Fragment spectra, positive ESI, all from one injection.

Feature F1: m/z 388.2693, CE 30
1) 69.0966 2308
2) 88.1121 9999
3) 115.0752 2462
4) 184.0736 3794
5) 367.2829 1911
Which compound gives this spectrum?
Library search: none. Formula: undetermined. Low-mass fragments fit 115.0752 C6H11O2+, 88.1121 C5H14N+. The spectrum may be mixed. Elutes at 3.0 min.

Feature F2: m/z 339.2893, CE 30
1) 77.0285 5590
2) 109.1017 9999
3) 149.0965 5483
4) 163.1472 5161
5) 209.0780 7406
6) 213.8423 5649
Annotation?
Best ion formula, uncertain: C21H39O3+. The spectrum may be mixed. Elutes at 3.0 min.
Ranked candidates for C21H38O3 [M+H]+: Glycidyl oleate, CCCCCCCCC=CCCCCCCCC(=O)OCC1CO1 (0.39); something else (0.61)
Peak assignments: 163.1472 C12H19+; 149.0965 C10H13O+; 109.1017 C8H13+

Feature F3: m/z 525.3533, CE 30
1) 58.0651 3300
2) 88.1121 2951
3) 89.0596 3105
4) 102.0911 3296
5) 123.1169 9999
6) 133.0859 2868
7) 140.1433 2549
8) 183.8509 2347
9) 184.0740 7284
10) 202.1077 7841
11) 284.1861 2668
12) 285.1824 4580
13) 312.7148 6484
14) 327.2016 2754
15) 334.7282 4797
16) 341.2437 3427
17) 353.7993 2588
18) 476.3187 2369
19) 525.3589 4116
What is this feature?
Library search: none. Formula: undetermined. Low-mass fragments fit 140.1433 C9H18N+, 133.0859 C6H13O3+, 123.1169 C9H15+, 102.0911 C5H12NO+, 89.0596 C4H9O2+, 88.1121 C5H14N+, 58.0651 C3H8N+. The spectrum may be mixed. Elutes at 3.0 min.

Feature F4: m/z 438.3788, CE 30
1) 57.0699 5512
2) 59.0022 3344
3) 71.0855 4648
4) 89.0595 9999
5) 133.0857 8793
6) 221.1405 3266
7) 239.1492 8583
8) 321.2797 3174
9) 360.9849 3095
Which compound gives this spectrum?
Ion C23H52NO6+, likely [M+NH4]+ of C23H48O6; structure open. Class: Organooxygen compounds. The spectrum may be mixed. Elutes at 3.0 min.
Ranked candidates for C23H48O6 [M+NH4]+: 2-[2-[2-[2-(2-tridecoxyethoxy)ethoxy]ethoxy]ethoxy]ethanol, CCCCCCCCCCCCCOCCOCCOCCOCCOCCO (0.19); CCCCCCCCCCCC(C)OCCOCCOCCOCCOCCO (in silico) (0.13); something else (0.68)
Peak assignments: 239.1492 C10H23O6+; 71.0855 C5H11+; 57.0699 C4H9+

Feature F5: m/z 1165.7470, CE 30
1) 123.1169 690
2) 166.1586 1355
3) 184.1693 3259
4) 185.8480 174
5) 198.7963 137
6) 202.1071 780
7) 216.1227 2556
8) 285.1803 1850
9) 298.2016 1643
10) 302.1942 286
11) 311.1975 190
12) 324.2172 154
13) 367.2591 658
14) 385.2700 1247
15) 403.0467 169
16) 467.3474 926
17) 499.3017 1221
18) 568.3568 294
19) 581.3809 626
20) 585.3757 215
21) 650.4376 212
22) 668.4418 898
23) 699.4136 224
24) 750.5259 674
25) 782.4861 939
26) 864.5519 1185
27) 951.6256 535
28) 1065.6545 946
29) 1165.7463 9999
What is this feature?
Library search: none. Formula: undetermined. Low-mass fragments fit 166.1586 C11H20N+, 123.1169 C9H15+. Elutes at 3.0 min.

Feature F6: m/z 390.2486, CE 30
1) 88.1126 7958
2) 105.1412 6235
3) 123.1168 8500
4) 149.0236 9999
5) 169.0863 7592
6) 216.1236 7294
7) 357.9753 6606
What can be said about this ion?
Best ion formula, uncertain: C19H36NO7+. A better scan would help confirm this. Elutes at 3.0 min.
Peak assignments: 216.1236 C10H18NO4+; 169.0863 C9H13O3+; 149.0236 C8H5O3+; 123.1168 C9H15+; 88.1126 C5H14N+

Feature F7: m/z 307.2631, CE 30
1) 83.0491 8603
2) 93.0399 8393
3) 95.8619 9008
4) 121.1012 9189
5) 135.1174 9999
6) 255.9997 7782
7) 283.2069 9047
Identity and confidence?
Best ion formula, uncertain: C20H35O2+. Some main peaks are unassigned, so the spectrum may be mixed. Elutes at 3.0 min.

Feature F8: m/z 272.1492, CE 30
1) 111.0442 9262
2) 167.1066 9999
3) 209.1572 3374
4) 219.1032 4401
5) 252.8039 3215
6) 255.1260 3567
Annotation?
Ion C13H22NO5+, likely [M+NH4]+ of C13H18O5; structure open. A better scan would help confirm this. The spectrum may be mixed. Elutes at 3.0 min.
Peak assignments: 167.1066 C10H15O2+; 111.0442 C6H7O2+

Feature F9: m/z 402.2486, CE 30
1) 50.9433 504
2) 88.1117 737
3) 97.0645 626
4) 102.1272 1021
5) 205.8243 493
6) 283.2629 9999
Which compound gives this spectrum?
Best ion formula, uncertain: C20H36NO7+. Another ion of the same compound would help confirm this. The spectrum may be mixed. Elutes at 3.0 min.
Peak assignments: 283.2629 C18H35O2+; 102.1272 C6H16N+; 97.0645 C6H9O+; 88.1117 C5H14N+

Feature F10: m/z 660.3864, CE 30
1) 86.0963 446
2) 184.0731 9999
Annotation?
Composition C33H59NO10P+; not identified further. A better scan would help confirm this. The spectrum may be mixed. Elutes at 3.0 min.
Peak assignments: 184.0731 C5H15NO4P+; 86.0963 C5H12N+

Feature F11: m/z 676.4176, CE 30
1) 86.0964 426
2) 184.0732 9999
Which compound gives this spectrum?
Probably PC 26:3;O2, C34H62NO10P, as [M+H]+. Elutes at 3.0 min.
Peak assignments: 184.0732 C5H15NO4P+; 86.0964 C5H12N+

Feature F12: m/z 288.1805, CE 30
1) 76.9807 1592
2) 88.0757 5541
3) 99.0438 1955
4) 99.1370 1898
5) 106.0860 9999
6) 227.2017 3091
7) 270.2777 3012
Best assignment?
Composition C14H26NO5+; not identified further. A better scan would help confirm this. The spectrum may be mixed. Elutes at 3.0 min.
Peak assignments: 106.0860 C4H12NO2+; 99.0438 C5H7O2+; 88.0757 C4H10NO+

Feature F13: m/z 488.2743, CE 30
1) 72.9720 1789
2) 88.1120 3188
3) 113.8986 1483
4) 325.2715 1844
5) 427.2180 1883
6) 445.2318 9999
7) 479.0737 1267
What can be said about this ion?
Ion C22H44NNaO7P+, likely [M+Na]+ of C22H44NO7P; structure open. Class: Glycerophospholipids. A better scan would help confirm this. The spectrum may be mixed. Elutes at 3.1 min.
Peak assignments: 445.2318 C20H39NaO7P+; 325.2715 C18H38NaO3+; 88.1120 C5H14N+

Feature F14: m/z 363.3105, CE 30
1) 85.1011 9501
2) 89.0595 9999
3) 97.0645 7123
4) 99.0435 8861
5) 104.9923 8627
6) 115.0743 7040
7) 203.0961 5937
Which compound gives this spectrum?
[M+H]+ of C20H42O5; a weak lead is 3,6,9,12-Tetraoxatetracosan-1-ol, CCCCCCCCCCCCOCCOCCOCCOCCO or something close to it. A better scan would help confirm this. The spectrum may be mixed. Elutes at 3.1 min.
Ranked candidates for C20H42O5 [M+H]+: 3,6,9,12-Tetraoxatetracosan-1-ol, CCCCCCCCCCCCOCCOCCOCCOCCO (0.14); something else (0.86)
Peak assignments: 115.0743 C6H11O2+; 99.0435 C5H7O2+; 97.0645 C6H9O+; 85.1011 C6H13+

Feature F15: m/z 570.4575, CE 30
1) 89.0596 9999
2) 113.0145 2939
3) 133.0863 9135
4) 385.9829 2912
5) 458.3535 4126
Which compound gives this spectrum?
Ion C29H64NO9+, likely [M+NH4]+ of C29H60O9; structure open. Class: Organooxygen compounds. A better scan would help confirm this. Elutes at 3.1 min.
Ranked candidates for C29H60O9 [M+NH4]+: CCCCCCCCCCCCCOCCOCCOCCOCCOCCOCCOCCOCCO (0.19); CCCCCCCCCCCCOCC(C)OCCOCCOCCOCCOCCOCCOCCO (0.03); CC(C)CCCCCCCCCCOCCOCCOCCOCCOCCOCCOCCOCCO (0.03); something else (0.75)
Peak assignments: 133.0863 C6H13O3+; 89.0596 C4H9O2+

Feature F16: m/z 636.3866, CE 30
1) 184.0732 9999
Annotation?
Best ion formula, uncertain: C31H59NO10P+. Elutes at 3.1 min.
Peak assignments: 184.0732 C5H15NO4P+

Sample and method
Mass spectrometer: Thermo Orbitrap ID-X Tribrid
Sample: method: positive mode lipidomics, C18; run type: pooled QC; chromatography: Reversed phase; Thermo Accucore Vanquish C18+ UHPLC (100 x 2.1mm, 1.5um); material: Worms
Title: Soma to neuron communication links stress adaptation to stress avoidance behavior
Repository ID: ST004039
